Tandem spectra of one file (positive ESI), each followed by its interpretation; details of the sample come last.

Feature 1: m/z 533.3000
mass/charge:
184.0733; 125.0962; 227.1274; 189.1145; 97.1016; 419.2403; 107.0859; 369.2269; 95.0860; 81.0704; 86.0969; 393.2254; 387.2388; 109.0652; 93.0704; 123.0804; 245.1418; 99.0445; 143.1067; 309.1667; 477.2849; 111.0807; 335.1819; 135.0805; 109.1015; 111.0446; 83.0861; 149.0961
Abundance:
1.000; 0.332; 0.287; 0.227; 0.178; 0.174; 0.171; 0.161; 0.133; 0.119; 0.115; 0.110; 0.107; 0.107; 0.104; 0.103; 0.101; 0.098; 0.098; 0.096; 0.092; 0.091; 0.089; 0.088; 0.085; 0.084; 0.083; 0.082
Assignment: Small ions: 107.0859 C8H11+, 97.1016 C7H13+, 95.0860 C7H11+. No confident formula. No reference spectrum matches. Observed at 261 s.

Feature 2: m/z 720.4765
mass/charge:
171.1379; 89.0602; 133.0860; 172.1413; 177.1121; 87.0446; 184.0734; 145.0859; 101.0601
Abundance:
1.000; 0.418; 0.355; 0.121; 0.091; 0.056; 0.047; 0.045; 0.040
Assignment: Small ions: 133.0860 C6H13O3+, 89.0602 C4H9O2+, 87.0446 C4H7O2+. Commonly read as 133.0860 (polyethylene glycol unit), 89.0602 (polyethylene glycol unit), though other structures fit. Tentative formulas, best first: C39H66N3O9+, score 0.08. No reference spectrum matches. Observed at 262 s.

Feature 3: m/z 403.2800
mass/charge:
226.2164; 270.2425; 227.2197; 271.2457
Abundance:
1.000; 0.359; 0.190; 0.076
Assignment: Main product ions: 270.2425 C16H32NO2+, 226.2164 C14H28NO+. Tentative composition C20H39N2O6+. (p = 0.67). Observed at 253 s.
Candidates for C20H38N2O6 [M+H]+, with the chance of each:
  CCCCCCCCCCCC(=O)N(CCO)CCN(CC(=O)O)CC(=O)O: 0.28
  CCCCCCCCCCCC(=O)NCCN(CCOCC(=O)O)CC(=O)O: 0.10
  none of these: 0.62

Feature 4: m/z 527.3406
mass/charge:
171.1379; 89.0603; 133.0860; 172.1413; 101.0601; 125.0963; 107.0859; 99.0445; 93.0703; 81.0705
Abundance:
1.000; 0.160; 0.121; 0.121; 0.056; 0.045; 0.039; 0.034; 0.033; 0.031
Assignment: Small ions: 133.0860 C6H13O3+, 101.0601 C5H9O2+, 89.0603 C4H9O2+. Commonly read as 89.0603 (polyethylene glycol unit), though other structures fit. Tentative formulas, best first: C29H51O6S+, score 0.36. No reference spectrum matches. Observed at 262 s.

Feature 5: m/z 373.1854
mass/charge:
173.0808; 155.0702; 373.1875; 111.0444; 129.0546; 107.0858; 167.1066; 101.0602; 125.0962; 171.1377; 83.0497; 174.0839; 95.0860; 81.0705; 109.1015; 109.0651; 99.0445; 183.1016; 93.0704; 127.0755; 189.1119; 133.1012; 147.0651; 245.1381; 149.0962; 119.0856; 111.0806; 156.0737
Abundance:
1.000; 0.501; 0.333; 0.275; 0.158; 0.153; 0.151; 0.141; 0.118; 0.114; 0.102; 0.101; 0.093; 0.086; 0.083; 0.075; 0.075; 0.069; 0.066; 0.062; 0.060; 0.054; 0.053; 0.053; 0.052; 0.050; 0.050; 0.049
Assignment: Small ions: 129.0546 C6H9O3+, 111.0444 C6H7O2+, 107.0858 C8H11+. Tentative formulas, best first: C18H29O8+, score 0.86. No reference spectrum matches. Observed at 262 s.

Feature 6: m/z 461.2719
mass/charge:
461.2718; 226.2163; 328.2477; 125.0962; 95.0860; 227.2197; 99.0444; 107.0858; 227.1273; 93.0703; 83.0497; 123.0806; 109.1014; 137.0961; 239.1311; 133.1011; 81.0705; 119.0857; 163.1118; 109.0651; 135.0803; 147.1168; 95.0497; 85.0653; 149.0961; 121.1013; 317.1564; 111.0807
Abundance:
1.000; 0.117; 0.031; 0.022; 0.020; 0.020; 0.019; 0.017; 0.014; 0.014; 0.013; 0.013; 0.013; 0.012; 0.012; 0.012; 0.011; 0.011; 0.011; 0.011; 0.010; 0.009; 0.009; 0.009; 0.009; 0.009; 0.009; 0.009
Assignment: Small ions: 107.0858 C8H11+, 99.0444 C5H7O2+, 95.0860 C7H11+. No confident formula. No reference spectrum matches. Observed at 252 s.

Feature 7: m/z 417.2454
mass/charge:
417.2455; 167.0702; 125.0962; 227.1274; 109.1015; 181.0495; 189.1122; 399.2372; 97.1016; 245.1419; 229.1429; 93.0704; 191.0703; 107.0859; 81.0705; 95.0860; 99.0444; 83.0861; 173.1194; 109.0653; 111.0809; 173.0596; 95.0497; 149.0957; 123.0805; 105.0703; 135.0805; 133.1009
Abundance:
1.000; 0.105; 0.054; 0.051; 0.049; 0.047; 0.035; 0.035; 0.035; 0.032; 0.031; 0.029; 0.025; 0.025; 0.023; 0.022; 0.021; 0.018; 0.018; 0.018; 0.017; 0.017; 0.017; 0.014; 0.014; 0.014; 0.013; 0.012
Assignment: Small ions: 109.1015 C8H13+, 97.1016 C7H13+, 93.0704 C7H9+. No confident formula. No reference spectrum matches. Observed at 255 s.

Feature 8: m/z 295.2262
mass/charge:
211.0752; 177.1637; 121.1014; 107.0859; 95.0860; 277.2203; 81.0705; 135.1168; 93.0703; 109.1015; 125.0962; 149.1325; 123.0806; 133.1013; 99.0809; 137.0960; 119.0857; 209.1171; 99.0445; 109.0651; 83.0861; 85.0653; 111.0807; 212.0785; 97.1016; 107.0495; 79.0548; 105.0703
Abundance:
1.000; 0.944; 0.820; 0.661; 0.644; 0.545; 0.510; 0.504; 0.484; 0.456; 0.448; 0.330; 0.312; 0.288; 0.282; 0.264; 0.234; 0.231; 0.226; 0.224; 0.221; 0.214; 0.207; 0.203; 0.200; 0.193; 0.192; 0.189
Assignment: C18H31O3+; most likely C18H30O3 as [M+H]+. No structure assigned. (p = 0.96). Observed at 261 s.

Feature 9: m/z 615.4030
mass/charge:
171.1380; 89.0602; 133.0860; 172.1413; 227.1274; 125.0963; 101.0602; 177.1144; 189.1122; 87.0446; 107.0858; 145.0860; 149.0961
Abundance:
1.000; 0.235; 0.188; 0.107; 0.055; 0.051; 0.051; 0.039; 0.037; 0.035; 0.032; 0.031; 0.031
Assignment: Small ions: 133.0860 C6H13O3+, 101.0602 C5H9O2+, 89.0602 C4H9O2+. Commonly read as 133.0860 (polyethylene glycol unit), 89.0602 (polyethylene glycol unit), though other structures fit. No confident formula. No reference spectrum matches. Observed at 264 s.

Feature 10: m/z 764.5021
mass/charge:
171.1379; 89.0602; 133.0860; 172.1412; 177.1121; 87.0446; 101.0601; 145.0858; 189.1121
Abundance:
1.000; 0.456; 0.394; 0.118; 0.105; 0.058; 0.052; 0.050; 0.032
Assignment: C35H74NO16+; most likely C35H70O16 as [M+NH4]+. No structure assigned. (p = 0.75). Observed at 264 s.

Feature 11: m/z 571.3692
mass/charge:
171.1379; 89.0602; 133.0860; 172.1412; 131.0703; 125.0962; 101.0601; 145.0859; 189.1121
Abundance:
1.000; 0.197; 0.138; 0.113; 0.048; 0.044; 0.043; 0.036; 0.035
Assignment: [M+H]+ of C27H54O12; a weak lead is CCCCCCCC(=O)OCCOCCOCCOCCOCC(O)COCCOCCOCCOCCO or something close to it. (p = 0.52). Observed at 259 s.
Candidates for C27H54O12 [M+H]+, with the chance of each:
  CCCCCCCC(=O)OCCOCCOCCOCCOCC(O)COCCOCCOCCOCCO: 0.41
  CCCCCCCC(=O)OCCOCCOCCOCCOCCOCCOCCOCCOCC(O)CO: 0.05
  none of these: 0.54

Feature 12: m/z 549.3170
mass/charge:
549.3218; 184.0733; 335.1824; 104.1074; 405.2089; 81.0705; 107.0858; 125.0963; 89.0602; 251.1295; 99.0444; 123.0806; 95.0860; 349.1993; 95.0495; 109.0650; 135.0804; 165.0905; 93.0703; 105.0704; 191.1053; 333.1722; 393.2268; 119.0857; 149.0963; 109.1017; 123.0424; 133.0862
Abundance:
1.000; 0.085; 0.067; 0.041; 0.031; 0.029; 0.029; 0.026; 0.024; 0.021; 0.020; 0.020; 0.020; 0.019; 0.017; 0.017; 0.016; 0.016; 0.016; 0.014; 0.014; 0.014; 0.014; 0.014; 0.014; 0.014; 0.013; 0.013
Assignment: Small ions: 107.0858 C8H11+, 104.1074 C5H14NO+, 81.0705 C6H9+. Commonly read as 104.1074 (choline), though other structures fit. No confident formula. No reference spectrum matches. Observed at 252 s.

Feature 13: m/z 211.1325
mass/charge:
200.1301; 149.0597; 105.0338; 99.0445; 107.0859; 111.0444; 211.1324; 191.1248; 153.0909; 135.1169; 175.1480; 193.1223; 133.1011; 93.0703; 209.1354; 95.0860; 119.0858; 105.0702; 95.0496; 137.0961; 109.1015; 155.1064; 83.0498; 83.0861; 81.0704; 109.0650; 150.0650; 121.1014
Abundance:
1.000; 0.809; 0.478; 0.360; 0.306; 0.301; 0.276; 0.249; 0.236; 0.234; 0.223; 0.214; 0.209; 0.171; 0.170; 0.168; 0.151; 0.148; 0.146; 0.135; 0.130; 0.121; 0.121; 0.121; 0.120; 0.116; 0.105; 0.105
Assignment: Losses from the precursor: H2O to 193.1223. C12H19O3+; most likely C12H18O3 as [M+H]+. No structure assigned. (p = 1.00). Observed at 255 s.
Candidates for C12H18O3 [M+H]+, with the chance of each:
  Jasmonic acid, CCC=CCC1C(=O)CCC1CC(=O)O: 0.14
  none of these: 0.86

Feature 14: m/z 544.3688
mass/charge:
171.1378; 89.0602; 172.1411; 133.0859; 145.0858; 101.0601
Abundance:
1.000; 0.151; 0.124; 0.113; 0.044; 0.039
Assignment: Main product ions: 171.1378 C10H19O2+, 145.0858 C7H13O3+, 133.0859 C6H13O3+, 89.0602 C4H9O2+. Tentative composition C25H54NO11+. (p = 0.60). Observed at 260 s.
Candidates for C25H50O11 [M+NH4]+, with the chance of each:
  CCCCCCCC(=O)OCCOCCOCCOCC(O)COCCOCCOCCOCCO (in silico): 0.07
  CCCCCCCC(=O)OCCOCC(O)COCCOCCOCCOCCOCCOCCO (in silico): 0.03
  none of these: 0.90

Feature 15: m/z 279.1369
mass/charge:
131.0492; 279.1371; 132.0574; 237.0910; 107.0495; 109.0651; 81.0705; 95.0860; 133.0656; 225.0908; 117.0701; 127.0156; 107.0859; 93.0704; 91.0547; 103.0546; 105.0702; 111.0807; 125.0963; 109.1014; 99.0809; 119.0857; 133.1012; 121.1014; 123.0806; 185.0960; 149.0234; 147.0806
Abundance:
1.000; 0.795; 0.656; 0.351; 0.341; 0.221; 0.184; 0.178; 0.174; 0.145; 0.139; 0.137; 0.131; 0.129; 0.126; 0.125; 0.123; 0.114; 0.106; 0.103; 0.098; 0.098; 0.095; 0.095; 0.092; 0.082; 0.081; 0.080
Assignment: Losses from the precursor: C3H6 to 237.0910. Tentative composition C19H19O2+. (p = 0.68). Observed at 262 s.

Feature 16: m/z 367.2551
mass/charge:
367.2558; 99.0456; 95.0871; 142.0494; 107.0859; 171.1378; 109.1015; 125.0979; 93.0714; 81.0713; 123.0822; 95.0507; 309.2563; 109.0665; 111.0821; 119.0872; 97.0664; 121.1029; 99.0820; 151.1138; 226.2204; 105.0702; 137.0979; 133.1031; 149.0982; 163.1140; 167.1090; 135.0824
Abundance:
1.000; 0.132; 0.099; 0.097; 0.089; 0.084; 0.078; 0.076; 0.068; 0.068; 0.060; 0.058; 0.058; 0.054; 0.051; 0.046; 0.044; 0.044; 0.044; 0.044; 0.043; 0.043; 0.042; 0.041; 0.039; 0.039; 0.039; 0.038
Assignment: Small ions: 142.0494 C6H8NO3+, 109.1015 C8H13+, 107.0859 C8H11+. No confident formula. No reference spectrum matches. Observed at 254 s.

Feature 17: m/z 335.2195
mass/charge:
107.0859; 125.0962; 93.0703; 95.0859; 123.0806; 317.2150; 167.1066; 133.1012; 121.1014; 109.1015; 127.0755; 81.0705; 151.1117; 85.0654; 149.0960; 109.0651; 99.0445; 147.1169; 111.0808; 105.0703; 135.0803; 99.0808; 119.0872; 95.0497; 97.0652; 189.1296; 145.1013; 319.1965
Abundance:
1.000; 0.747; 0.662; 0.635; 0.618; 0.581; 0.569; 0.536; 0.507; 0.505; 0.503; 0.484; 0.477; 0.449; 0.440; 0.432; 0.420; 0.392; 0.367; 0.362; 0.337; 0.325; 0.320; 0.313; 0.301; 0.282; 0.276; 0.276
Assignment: Small ions: 107.0859 C8H11+, 95.0859 C7H11+, 93.0703 C7H9+. Tentative formulas, best first: C18H32NaO4+, score 0.15. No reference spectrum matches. Observed at 261 s.

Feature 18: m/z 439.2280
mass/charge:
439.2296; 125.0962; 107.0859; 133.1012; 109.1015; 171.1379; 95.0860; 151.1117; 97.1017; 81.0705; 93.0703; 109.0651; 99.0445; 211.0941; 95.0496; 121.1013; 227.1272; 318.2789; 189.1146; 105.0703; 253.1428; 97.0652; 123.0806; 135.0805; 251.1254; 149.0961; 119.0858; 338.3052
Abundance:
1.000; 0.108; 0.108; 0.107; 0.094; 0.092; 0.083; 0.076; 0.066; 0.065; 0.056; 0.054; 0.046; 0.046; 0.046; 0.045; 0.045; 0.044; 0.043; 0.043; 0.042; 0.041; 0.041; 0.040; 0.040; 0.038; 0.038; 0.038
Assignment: Tentative composition C30H31O3+. Possibly formed in the source. (p = 0.73). Observed at 262 s.

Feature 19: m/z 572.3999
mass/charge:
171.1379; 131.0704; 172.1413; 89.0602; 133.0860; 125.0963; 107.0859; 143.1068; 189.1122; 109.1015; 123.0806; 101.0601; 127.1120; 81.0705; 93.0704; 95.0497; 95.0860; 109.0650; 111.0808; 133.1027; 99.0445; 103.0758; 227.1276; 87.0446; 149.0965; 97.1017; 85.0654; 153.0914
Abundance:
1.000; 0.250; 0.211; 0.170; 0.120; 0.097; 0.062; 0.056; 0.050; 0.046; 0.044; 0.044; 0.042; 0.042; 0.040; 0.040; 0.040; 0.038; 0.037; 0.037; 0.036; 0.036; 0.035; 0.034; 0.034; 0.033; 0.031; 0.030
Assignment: Tentative composition C40H50N3+. Another ion of the same compound would help confirm this. Much of the strong signal is not assigned to this ion. Observed at 256 s.

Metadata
Organism or sample type: Homo sapiens
Mass spectrometer: Q Exactive
Preparation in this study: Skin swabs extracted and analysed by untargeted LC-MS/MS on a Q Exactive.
Material: skin swab
Data set: MS Person Group 2
Keywords: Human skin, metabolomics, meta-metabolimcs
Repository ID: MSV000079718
